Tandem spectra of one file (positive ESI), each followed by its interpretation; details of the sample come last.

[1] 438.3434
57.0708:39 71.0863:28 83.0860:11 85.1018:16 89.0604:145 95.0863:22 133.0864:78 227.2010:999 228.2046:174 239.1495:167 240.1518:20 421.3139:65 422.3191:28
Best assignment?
Likely CCCCCCCCCCCC(=O)OCCOCCOCCOCCOCCO or a close isomer (C22H44O7, [M+NH4]+). Class: Fatty Acyls. Observed at 1415 s.
Assigned peaks: 239.1495: C10H23O6+; 227.2010: C14H27O2+; 133.0864: C6H13O3+; 89.0604: C4H9O2+
Possible structures for C22H44O7 [M+NH4]+ (probability): CCCCCCCCCCCC(=O)OCCOCCOCCOCCOCCO: 0.74; not listed: 0.26

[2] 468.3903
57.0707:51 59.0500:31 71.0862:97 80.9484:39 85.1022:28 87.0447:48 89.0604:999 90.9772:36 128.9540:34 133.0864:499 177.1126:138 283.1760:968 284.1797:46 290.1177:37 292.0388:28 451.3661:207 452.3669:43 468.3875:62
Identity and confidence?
Likely formula C24H50O7 ([M+NH4]+, ion C24H54NO7+). Class: Organooxygen compounds. Observed at 1417 s.
Assigned peaks: 468.3875: C24H54NO7+ precursor; 451.3661: C24H51O7+ loss of NH3; 283.1760: C12H27O7+; 87.0447: C4H7O2+; 71.0862: C5H11+; 57.0707: C4H9+
Possible structures for C24H50O7 [M+NH4]+ (probability): Hexaethylene glycol monododecyl ether, CCCCCCCCCCCCOCCOCCOCCOCCOCCOCCO: 0.23; CCCCCCCCCCC(C)OCCOCCOCCOCCOCCOCCO (in silico): 0.05; not listed: 0.72

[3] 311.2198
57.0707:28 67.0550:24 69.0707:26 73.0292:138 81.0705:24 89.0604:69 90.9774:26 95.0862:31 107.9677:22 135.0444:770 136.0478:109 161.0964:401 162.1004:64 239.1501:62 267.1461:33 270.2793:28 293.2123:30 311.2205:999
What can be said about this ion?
Likely formula C16H32O4 ([M+Na]+, ion C16H32NaO4+). Observed at 1417 s.

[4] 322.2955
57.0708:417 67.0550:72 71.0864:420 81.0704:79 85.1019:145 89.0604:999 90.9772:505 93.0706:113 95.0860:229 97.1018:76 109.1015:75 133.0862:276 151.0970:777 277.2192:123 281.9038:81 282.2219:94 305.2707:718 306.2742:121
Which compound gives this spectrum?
[M+NH4]+ of C17H36O4; a weak lead is 2-[2-(2-undecoxyethoxy)ethoxy]ethanol, CCCCCCCCCCCOCCOCCOCCO or something close to it. Observed at 1419 s.
Assigned peaks: 305.2707: C17H37O4+ loss of NH3; 151.0970: C6H15O4+; 109.1015: C8H13+; 97.1018: C7H13+; 95.0860: C7H11+; 93.0706: C7H9+; 85.1019: C6H13+; 81.0704: C6H9+; 71.0864: C5H11+; 67.0550: C5H7+; 57.0708: C4H9+
Possible structures for C17H36O4 [M+NH4]+ (probability): 2-[2-(2-undecoxyethoxy)ethoxy]ethanol, CCCCCCCCCCCOCCOCCOCCO: 0.63; 2-[2-[2-(8-methyldecoxy)ethoxy]ethoxy]ethanol, CCC(C)CCCCCCCOCCOCCOCCO: 0.03; not listed: 0.34

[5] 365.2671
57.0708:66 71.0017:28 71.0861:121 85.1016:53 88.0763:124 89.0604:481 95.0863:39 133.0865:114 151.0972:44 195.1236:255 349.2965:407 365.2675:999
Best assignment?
Best ion formula, uncertain: C20H38NaO4+. Observed at 1419 s.
Assigned peaks: 365.2675: C20H38NaO4+ precursor; 151.0972: C6H15O4+; 95.0863: C7H11+; 85.1016: C6H13+; 71.0861: C5H11+; 57.0708: C4H9+

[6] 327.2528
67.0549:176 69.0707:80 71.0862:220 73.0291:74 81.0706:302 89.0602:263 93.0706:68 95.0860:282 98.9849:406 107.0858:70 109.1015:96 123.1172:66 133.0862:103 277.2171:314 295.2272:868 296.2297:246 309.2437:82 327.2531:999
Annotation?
Losses from the precursor: CH4O to 295.2272. Low-mass fragments fit 133.0862 C6H13O3+, 123.1172 C9H15+, 109.1015 C8H13+, 107.0858 C8H11+, 95.0860 C7H11+, 93.0706 C7H9+, 89.0602 C4H9O2+, 81.0706 C6H9+, 73.0291 C3H5O2+, 71.0862 C5H11+, 69.0707 C5H9+, 67.0549 C5H7+. Commonly read as 89.0602 (polyethylene glycol unit), though other structures fit. Observed at 1420 s.

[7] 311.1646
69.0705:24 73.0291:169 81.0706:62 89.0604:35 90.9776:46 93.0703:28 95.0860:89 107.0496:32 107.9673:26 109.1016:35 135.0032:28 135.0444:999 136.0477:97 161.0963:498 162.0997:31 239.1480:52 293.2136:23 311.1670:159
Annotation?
Tentatively Avobenzone, COc1ccc(C(=O)CC(=O)c2ccc(C(C)(C)C)cc2)cc1 (C20H22O3, [M+H]+). Class: Linear 1,3-diarylpropanoids. Observed at 1421 s.
Assigned peaks: 311.1670: C20H23O3+ precursor; 161.0963: C11H13O+; 135.0444: C8H7O2+; 95.0860: C7H11+; 81.0706: C6H9+; 73.0291: C3H5O2+
Possible structures for C20H22O3 [M+H]+ (probability): Avobenzone, COc1ccc(C(=O)CC(=O)c2ccc(C(C)(C)C)cc2)cc1: 0.53; not listed: 0.47

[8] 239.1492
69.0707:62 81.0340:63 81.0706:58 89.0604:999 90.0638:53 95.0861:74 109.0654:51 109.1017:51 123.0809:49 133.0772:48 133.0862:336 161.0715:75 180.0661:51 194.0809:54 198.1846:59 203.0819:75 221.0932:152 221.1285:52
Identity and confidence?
[M+H]+ of C10H22O6; a weak lead is pentaethylene glycol, OCCOCCOCCOCCOCCO or something close to it. Observed at 1421 s.
Assigned peaks: 133.0862: C6H13O3+; 123.0809: C8H11O+; 109.1017: C8H13+; 109.0654: C7H9O+; 95.0861: C7H11+; 89.0604: C4H9O2+; 81.0706: C6H9+; 81.0340: C5H5O+; 69.0707: C5H9+
Possible structures for C10H22O6 [M+H]+ (probability): pentaethylene glycol, OCCOCCOCCOCCOCCO: 0.43; not listed: 0.57

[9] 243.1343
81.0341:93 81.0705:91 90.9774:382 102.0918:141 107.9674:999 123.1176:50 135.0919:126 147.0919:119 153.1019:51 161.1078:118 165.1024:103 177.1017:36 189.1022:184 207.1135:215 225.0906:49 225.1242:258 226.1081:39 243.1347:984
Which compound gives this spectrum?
Best ion formula, uncertain: C11H19N2O4+. Observed at 1422 s.

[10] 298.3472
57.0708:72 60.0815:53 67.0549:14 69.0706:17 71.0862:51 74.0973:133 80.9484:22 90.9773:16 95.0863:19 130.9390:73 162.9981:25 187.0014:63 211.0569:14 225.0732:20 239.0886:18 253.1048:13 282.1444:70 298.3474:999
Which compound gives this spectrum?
The ion is C20H44N+. Observed at 1422 s.

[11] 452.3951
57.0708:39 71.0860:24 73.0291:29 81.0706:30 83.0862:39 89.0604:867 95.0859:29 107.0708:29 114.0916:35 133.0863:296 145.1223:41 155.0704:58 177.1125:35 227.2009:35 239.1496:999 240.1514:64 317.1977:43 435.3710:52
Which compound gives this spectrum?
Likely CCCCCCCCCCCCCCOCCOCCOCCOCCOCCO or a close isomer (C24H50O6, [M+NH4]+). Class: Organooxygen compounds. Observed at 1422 s.
Assigned peaks: 435.3710: C24H51O6+ loss of NH3; 239.1496: C10H23O6+; 155.0704: C8H11O3+; 145.1223: C8H17O2+
Possible structures for C24H50O6 [M+NH4]+ (probability): CCCCCCCCCCCCCCOCCOCCOCCOCCOCCO: 0.74; not listed: 0.26

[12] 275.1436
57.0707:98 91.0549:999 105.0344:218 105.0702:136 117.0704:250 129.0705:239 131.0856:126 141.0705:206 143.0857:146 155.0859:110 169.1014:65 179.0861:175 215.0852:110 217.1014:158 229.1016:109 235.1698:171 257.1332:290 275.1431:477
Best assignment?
Likely formula C20H18O ([M+H]+, ion C20H19O+). Observed at 1423 s.
Assigned peaks: 275.1431: C20H19O+ precursor; 257.1332: C20H17+ loss of H2O; 229.1016: C18H13+ loss of C2H6O; 217.1014: C17H13+ loss of C3H6O; 179.0861: C14H11+ loss of C6H8O; 169.1014: C13H13+; 155.0859: C12H11+; 143.0857: C11H11+; 141.0705: C11H9+; 131.0856: C10H11+; 129.0705: C10H9+; 117.0704: C9H9+; 105.0702: C8H9+; 105.0344: C7H5O+; 91.0549: C7H7+; 57.0707: C4H9+

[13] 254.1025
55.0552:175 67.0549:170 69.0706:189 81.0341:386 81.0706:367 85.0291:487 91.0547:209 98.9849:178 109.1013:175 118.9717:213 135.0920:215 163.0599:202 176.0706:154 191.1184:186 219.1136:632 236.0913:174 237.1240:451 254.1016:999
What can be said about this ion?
Low-mass fragments fit 135.0920 C8H11N2+, 109.1013 C8H13+, 91.0547 C7H7+, 85.0291 C4H5O2+, 81.0706 C6H9+, 81.0341 C5H5O+, 69.0706 C5H9+, 67.0549 C5H7+. Commonly read as 91.0547 (benzyl or tropylium), though other structures fit. Observed at 1424 s.

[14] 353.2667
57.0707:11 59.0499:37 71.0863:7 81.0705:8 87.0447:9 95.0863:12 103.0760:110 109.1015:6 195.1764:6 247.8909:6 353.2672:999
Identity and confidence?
Low-mass fragments fit 109.1015 C8H13+, 103.0760 C5H11O2+, 95.0863 C7H11+, 87.0447 C4H7O2+, 81.0705 C6H9+, 71.0863 C5H11+, 59.0499 C3H7O+. Tentative formulas, best first: C19H38NaO4+ 0.26. Observed at 1424 s.

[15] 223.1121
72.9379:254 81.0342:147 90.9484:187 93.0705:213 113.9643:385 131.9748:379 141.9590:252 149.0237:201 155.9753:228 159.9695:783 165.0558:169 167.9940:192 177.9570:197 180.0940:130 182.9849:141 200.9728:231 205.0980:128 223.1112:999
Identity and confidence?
No confident match or formula. Observed at 1425 s.

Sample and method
Sample origin: Cyrtopodium glutiniferum
Instrument: Q Exactive Plus
Preparation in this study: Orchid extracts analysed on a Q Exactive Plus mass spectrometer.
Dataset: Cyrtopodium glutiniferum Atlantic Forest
